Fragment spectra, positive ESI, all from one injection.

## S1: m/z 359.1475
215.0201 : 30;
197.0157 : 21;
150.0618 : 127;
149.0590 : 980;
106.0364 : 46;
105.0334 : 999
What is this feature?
Likely Triethylene glycol dibenzoate, O=C(OCCOCCOCCOC(=O)c1ccccc1)c1ccccc1 (C20H22O6, [M+H]+). (p = 0.88). RT = 6.4 min.
Fragment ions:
- 105.0334 C7H5O+ benzoyl
- 149.0590 C9H9O2+ (*CCOC(=O)c1ccccc1)
Possible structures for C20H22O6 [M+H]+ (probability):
- 0.88 Triethylene glycol dibenzoate, O=C(OCCOCCOCCOC(=O)c1ccccc1)c1ccccc1
- 0.12 none of these

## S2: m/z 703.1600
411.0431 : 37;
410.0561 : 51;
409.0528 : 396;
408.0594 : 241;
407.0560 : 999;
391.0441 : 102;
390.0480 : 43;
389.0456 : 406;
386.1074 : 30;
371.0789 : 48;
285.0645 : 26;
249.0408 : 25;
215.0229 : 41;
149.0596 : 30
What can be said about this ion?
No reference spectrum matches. Ranked ion formulas (unconfirmed): C28H32FN2O18+ (score 0.90, explains 100%); C28H35N2O17S+ (score 0.09, explains 100%). RT = 6.4 min

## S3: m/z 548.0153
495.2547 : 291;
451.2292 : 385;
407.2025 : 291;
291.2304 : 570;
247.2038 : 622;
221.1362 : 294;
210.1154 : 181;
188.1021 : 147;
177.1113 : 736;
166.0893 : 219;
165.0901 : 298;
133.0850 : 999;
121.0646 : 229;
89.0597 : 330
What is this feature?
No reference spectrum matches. Formula: undetermined. Low-mass fragments fit 121.0646 C8H9O+, 89.0597 C4H9O2+. Commonly read as 89.0597 (polyethylene glycol unit), though other structures fit. RT = 6.9 min

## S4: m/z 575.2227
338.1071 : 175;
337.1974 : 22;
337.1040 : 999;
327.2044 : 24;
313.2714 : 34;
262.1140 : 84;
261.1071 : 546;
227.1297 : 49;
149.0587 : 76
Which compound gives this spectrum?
Tentative composition C31H36NaO9+. (p = 0.60). RT = 6.5 min.
Fragment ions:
- 149.0587 C9H9O2+
- 337.1040 C18H18NaO5+

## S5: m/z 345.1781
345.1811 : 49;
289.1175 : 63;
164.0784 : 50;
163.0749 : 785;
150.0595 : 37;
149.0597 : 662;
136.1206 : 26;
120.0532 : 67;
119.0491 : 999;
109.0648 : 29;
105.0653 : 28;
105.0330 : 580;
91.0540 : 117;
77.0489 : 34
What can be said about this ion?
Tentative composition C19H25N2O4+. (p = 0.74). RT = 6.7 min.
Fragment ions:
- 91.0540 C7H7+
- 105.0330 C7H5O+
- 119.0491 C8H7O+
- 149.0597 C9H9O2+
- 163.0749 C10H11O2+
- 289.1175 C15H17N2O4+

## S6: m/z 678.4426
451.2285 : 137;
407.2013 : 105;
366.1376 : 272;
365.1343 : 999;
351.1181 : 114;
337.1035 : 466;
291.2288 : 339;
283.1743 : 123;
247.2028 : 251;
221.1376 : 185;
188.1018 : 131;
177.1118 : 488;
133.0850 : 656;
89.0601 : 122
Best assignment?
Tentative composition C34H64NO12+. The call may need more than this one scan. RT = 6.8 min

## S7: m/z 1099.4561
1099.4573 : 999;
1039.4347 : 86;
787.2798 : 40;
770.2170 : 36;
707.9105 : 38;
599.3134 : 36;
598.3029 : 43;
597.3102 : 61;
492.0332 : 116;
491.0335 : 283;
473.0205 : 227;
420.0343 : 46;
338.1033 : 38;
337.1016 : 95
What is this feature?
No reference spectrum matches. Formula: undetermined. Losses from the precursor: C2H4O2 to 1039.4347. RT = 6.5 min

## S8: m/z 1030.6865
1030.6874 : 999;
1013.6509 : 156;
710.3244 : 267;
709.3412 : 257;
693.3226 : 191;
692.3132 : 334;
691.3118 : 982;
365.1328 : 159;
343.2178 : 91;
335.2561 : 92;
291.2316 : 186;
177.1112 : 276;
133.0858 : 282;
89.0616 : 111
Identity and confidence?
Tentative composition C51H100NO19+. RT = 7.2 min

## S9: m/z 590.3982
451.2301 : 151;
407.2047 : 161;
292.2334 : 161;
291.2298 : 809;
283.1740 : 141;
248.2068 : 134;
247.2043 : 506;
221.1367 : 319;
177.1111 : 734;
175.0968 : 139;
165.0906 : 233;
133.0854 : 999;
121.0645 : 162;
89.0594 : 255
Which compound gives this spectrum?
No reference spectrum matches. Formula: undetermined. Low-mass fragments fit 121.0645 C8H9O+, 89.0594 C4H9O2+. Commonly read as 89.0594 (polyethylene glycol unit), though other structures fit. RT = 7.1 min

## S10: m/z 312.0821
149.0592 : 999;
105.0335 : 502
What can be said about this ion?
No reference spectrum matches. Ranked ion formulas (unconfirmed): C10H19NO8P+ (score 0.14, explains 75%). RT = 6.6 min

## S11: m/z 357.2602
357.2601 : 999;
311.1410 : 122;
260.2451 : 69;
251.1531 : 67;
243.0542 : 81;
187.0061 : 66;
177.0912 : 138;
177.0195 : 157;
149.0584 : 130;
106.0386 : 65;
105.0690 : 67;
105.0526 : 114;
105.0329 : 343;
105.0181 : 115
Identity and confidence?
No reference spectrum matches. Formula: undetermined. Low-mass fragments fit 105.0690 C8H9+, 105.0181 C3H5O4+. RT = 6.7 min

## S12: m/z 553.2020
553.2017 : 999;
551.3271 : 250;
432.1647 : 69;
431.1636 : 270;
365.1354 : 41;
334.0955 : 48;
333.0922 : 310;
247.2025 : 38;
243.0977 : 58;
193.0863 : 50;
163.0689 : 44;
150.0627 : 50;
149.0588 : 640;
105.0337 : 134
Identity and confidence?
Tentative composition C28H34NaO10+. A better scan would help confirm this. (p = 0.80). RT = 7.1 min.
Fragment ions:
- 105.0337 C7H5O+
- 149.0588 C9H9O2+
- 193.0863 C11H13O3+
- 243.0977 C13H16NaO3+
- 333.0922 C15H18NaO7+
- 553.2017 C28H34NaO10+ (precursor)

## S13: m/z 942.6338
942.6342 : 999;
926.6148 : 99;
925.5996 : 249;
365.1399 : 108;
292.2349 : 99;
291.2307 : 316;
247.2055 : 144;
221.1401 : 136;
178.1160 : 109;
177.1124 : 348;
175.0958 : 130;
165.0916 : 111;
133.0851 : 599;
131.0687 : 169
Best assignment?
Tentative composition C47H92NO17+. (p = 0.51). RT = 7.1 min.
Fragment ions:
- 133.0851 C6H13O3+
- 175.0958 C8H15O4+
- 177.1124 C8H17O4+
- 221.1401 C13H19NO2+•
- 247.2055 C17H27O+
- 291.2307 C19H31O2+
- 365.1399 C25H19NO2+•
- 942.6342 C47H92NO17+ (precursor)

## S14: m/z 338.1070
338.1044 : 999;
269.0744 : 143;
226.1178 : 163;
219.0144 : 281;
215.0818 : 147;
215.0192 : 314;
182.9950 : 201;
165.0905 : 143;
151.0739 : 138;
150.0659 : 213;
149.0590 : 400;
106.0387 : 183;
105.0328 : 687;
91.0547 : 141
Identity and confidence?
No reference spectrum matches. Formula: undetermined. Low-mass fragments fit 91.0547 C7H7+. Commonly read as 91.0547 (benzyl or tropylium), though other structures fit. RT = 6.4 min

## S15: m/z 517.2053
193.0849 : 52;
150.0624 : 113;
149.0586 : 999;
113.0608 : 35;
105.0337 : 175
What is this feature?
Tentative composition C27H33O10+. Likely class: Benzene and substituted derivatives. (p = 0.90). RT = 6.8 min.
Fragment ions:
- 105.0337 C7H5O+
- 149.0586 C9H9O2+
- 193.0849 C11H13O3+

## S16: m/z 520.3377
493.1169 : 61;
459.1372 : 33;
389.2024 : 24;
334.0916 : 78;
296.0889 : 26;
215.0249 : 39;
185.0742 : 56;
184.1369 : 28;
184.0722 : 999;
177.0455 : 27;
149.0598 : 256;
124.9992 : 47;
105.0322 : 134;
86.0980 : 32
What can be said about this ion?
Ion C26H51NO7P+, likely [M+H]+ of C26H50NO7P; structure open. A better scan would help confirm this. (p = 0.74). RT = 6.5 min.
Fragment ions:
- 124.9992 C2H6O4P+
- 149.0598 C9H9O2+
- 184.0722 C5H15NO4P+

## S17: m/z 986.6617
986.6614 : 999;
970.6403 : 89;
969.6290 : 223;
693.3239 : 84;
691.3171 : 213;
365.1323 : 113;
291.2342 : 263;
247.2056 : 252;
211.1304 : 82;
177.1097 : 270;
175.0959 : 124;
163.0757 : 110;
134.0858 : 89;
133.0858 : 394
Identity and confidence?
Tentative composition C49H96NO18+. (p = 0.55). RT = 7.1 min.
Fragment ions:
- 133.0858 C6H13O3+
- 163.0757 C10H11O2+
- 175.0959 C8H15O4+
- 247.2056 C17H27O+
- 365.1323 C29H17+
- 969.6290 C49H93O18+
- 986.6614 C49H96NO18+ (precursor)
Possible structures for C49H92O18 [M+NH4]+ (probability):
- 0.27 CCCCCCCCCc1ccc(OCCOCCOCCOCCOCCOCCOCCOCCOCCOCCOCCOCCOCCOCCOCCOCCOCCO)cc1
- 0.73 none of these

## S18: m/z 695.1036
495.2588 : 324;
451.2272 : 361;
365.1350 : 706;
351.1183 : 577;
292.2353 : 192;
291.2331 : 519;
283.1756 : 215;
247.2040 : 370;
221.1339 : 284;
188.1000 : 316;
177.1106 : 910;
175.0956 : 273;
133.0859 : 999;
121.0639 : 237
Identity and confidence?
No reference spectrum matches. Formula: undetermined. Low-mass fragments fit 133.0859 C6H13O3+. Commonly read as 133.0859 (polyethylene glycol unit), though other structures fit. RT = 6.8 min

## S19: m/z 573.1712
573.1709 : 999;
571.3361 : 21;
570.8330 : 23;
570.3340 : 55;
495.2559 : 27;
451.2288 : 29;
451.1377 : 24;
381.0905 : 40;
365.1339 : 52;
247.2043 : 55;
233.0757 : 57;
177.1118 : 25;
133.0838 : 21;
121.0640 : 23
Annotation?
Tentative composition C30H30NaO10+. A better scan would help confirm this. RT = 7.1 min

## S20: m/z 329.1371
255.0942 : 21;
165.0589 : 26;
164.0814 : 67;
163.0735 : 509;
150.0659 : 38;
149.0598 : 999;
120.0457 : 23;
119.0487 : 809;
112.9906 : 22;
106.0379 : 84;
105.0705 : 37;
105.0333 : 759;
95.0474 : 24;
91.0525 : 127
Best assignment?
Ion C19H21O5+, likely [M+H]+ of C19H20O5; structure open. A better scan would help confirm this. (p = 0.82). RT = 6.7 min.
Fragment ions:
- 105.0333 C7H5O+
- 119.0487 C8H7O+
- 149.0598 C9H9O2+

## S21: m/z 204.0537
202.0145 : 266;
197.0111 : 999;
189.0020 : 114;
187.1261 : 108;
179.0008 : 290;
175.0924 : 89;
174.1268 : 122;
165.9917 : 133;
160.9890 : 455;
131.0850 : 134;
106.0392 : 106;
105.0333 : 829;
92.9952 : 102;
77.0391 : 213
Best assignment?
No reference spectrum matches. Formula: undetermined. RT = 6.5 min

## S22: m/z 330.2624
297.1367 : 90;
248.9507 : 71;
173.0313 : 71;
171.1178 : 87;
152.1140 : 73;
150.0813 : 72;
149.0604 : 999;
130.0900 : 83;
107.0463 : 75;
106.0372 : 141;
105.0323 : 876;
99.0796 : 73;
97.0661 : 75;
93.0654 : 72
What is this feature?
Tentative composition C18H36NO4+. RT = 6.3 min

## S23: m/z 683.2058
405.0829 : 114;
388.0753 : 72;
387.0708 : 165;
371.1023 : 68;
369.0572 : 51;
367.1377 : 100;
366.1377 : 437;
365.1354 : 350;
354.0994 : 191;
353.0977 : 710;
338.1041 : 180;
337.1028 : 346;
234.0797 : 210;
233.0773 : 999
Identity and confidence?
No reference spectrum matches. Ranked ion formulas (unconfirmed): C33H35N2O14+ (score 0.11, explains 92%). RT = 6.6 min

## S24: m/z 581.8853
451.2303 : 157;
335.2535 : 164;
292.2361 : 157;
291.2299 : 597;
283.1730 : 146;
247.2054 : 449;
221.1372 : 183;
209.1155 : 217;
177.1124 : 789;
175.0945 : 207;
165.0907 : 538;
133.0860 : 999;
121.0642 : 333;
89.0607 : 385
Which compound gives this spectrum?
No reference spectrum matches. Formula: undetermined. Low-mass fragments fit 133.0860 C6H13O3+. Commonly read as 133.0860 (polyethylene glycol unit), though other structures fit. RT = 7.1 min

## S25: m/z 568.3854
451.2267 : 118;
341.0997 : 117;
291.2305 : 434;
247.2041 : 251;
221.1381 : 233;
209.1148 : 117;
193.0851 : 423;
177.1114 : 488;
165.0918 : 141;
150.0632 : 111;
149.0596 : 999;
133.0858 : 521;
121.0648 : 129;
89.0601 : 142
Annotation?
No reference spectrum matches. Formula: undetermined. Low-mass fragments fit 133.0858 C6H13O3+, 121.0648 C8H9O+, 89.0601 C4H9O2+. Commonly read as 133.0858 (polyethylene glycol unit), though other structures fit. RT = 7.1 min

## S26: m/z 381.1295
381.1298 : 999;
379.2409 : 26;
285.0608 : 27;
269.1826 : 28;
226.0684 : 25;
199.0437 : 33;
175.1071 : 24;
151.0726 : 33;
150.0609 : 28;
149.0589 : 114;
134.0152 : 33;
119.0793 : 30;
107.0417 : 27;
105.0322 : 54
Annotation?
The ion is C20H22NaO6+. A better scan would help confirm this. RT = 6.4 min

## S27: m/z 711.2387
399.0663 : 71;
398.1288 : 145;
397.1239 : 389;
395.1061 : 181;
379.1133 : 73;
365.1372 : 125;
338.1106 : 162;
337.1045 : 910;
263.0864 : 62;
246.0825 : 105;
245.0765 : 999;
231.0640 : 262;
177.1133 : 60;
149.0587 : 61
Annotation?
Tentative composition C38H40NaO12+. A better scan would help confirm this. (p = 0.76). RT = 6.7 min.
Fragment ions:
- 149.0587 C9H9O2+
- 231.0640 C13H11O4+
- 245.0765 C12H14NaO4+
- 365.1372 C22H21O5+
- 379.1133 C20H20NaO6+
- 397.1239 C20H22NaO7+
- 399.0663 C18H16NaO9+

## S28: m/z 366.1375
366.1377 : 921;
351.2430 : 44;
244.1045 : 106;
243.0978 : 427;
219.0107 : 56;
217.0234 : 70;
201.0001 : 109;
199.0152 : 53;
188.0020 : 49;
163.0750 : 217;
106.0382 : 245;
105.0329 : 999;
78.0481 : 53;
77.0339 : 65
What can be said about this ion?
Tentative composition C14H24NO10+. Possibly formed in the source. (p = 0.73). RT = 7.1 min.
Fragment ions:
- 105.0329 C7H5O+
- 163.0750 C10H11O2+
- 366.1377 C14H24NO10+ (precursor)

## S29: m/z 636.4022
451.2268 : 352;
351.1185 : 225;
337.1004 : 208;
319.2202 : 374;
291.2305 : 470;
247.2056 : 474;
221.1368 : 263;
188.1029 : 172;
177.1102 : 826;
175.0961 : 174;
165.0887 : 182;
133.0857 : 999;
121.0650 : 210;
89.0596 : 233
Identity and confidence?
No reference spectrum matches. Formula: undetermined. Low-mass fragments fit 133.0857 C6H13O3+, 121.0650 C8H9O+, 89.0596 C4H9O2+. Commonly read as 133.0857 (polyethylene glycol unit), 89.0596 (polyethylene glycol unit), though other structures fit. RT = 6.8 min

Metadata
Organism or sample type: Homo sapiens
Instrument: maXis
Study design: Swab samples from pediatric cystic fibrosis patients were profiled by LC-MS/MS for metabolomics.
Method: maXis LC-MS/MS
Clinical group: pediatric cystic fibrosis
Title: Pediatric CF samples
Tags: Cystic fibrosis, pediatric
